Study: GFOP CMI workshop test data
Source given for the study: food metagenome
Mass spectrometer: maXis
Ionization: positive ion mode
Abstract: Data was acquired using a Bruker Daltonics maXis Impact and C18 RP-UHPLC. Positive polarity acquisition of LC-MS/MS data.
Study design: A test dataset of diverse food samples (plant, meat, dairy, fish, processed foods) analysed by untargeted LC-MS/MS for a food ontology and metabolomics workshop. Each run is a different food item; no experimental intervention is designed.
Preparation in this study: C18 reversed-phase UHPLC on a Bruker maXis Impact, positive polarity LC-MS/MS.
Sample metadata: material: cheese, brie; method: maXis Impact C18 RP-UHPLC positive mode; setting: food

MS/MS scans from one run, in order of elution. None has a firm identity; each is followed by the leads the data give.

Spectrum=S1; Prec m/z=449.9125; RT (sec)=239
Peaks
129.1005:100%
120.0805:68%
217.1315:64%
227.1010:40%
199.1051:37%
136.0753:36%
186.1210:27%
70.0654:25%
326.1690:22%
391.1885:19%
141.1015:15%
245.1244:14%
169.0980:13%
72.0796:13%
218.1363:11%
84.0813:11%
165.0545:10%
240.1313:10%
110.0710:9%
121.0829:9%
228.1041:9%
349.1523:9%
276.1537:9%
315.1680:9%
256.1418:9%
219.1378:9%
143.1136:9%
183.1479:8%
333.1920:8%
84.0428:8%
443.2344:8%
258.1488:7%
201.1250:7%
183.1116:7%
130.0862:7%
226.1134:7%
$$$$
Fragments with one fitting formula: 130.0862 C6H12NO2+, 120.0805 C8H10N+, 84.0813 C5H10N+, 70.0654 C4H8N+.

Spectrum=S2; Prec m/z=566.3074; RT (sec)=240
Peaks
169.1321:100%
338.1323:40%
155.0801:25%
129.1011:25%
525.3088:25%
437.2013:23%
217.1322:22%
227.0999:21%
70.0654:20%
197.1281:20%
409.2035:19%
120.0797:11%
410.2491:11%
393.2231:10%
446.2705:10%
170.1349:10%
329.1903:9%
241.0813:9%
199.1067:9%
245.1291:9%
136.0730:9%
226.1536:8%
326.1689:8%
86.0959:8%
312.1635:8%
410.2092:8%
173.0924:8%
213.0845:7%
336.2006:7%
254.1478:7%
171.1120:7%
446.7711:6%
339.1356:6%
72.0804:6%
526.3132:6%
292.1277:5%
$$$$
Fragments with one fitting formula: 120.0797 C8H10N+, 86.0959 C5H12N+, 72.0804 C4H10N+, 70.0654 C4H8N+.

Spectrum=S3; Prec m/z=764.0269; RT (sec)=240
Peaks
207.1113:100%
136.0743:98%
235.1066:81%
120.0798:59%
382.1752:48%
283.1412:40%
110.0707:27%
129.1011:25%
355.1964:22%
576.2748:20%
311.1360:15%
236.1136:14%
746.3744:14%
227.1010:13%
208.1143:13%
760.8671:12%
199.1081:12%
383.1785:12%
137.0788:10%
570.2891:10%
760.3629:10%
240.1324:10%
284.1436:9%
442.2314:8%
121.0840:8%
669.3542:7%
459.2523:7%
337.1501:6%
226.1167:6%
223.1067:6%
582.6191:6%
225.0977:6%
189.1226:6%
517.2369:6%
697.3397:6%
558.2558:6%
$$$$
Fragments with one fitting formula: 120.0798 C8H10N+, 110.0707 C5H8N3+.
